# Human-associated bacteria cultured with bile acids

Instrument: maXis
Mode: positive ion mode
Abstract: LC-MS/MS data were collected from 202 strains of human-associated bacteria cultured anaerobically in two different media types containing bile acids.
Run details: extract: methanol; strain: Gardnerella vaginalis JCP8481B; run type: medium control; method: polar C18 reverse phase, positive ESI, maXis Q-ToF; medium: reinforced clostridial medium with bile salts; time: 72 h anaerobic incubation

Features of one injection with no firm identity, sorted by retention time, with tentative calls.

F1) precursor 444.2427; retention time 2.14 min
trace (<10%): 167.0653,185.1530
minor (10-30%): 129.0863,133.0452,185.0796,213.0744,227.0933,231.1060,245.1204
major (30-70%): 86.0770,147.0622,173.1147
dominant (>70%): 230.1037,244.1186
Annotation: Best ion formula, uncertain: C19H34N5O7+. This scan alone may not settle the call.
Assigned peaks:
- 167.0653: C4H11N2O5+
- 185.0796: C7H11N3O3+•
- 185.1530: C11H21O2+
- 213.0744: C8H11N3O4+•
- 227.0933: C12H11N4O+
- 230.1037: C11H12N5O+

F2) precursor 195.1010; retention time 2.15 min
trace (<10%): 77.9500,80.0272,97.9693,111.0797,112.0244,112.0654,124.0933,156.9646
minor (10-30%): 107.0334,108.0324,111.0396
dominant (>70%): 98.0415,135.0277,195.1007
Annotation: Best ion formula, uncertain: C11H15O3+. This scan alone may not settle the call. Much of the strong signal is not assigned to this ion.

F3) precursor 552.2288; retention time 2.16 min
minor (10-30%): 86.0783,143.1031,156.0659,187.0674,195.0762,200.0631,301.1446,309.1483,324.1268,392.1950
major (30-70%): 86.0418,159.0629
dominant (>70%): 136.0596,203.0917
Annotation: Likely formula C24H33N5O10 ([M+H]+, ion C24H34N5O10+). This scan alone may not settle the call.
Structure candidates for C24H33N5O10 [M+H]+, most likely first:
- CC(NC(=O)C(N)CC(=O)O)C(=O)NC(Cc1ccc(O)cc1)C(=O)N1CCCC1C(=O)NC(CO)C(=O)O (44%)
- none of these (56%)
Assigned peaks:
- 136.0596: C4H10NO4+
- 156.0659: C7H10NO3+
- 195.0762: C9H11N2O3+
- 309.1483: C20H21O3+

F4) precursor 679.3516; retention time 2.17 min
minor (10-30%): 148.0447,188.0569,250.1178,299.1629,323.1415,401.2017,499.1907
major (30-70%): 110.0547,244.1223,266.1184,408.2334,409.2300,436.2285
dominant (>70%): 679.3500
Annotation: Best ion formula, uncertain: C29H47N10O9+. This scan alone may not settle the call.
Structure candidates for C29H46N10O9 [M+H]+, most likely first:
- CC(C)CC(NC(=O)CNC(=O)C(CCC(N)=O)NC(=O)C(N)Cc1cnc[nH]1)C(=O)N1CCCC1C(=O)NC(CCC(N)=O)C(=O)O (28%)
- CC(NC(=O)C(NC(=O)C(Cc1cnc[nH]1)NC(=O)C(N)CCC(N)=O)C(C)C)C(=O)N1CCCC1C(=O)NC(CCC(N)=O)C(=O)O (in silico) (5%)
- none of these (67%)
Assigned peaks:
- 188.0569: C8H6N5O+
- 250.1178: C12H16N3O3+
- 266.1184: C17H16NO2+
- 499.1907: C18H27N8O9+ loss of C11H20N2
- 679.3500: C29H47N10O9+ precursor

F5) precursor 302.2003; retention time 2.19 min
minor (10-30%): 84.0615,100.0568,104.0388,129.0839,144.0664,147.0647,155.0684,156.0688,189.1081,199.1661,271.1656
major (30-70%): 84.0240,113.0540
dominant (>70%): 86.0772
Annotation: Not annotated.

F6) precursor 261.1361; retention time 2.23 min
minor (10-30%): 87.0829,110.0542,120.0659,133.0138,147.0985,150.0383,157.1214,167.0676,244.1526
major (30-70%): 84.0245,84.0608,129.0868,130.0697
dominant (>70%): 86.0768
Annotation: No confident match or formula.

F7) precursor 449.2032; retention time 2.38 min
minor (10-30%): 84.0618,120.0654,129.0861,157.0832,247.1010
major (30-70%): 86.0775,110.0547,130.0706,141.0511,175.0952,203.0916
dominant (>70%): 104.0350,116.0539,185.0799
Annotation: Small ions: 120.0654 C4H10NO3+, 104.0350 C3H6NO3+.

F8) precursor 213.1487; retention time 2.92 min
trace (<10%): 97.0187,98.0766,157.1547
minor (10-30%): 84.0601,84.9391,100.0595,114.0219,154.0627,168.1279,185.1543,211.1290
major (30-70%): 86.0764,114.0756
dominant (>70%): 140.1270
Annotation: Precursor loses CO to 185.1543, CH3NO to 168.1279.
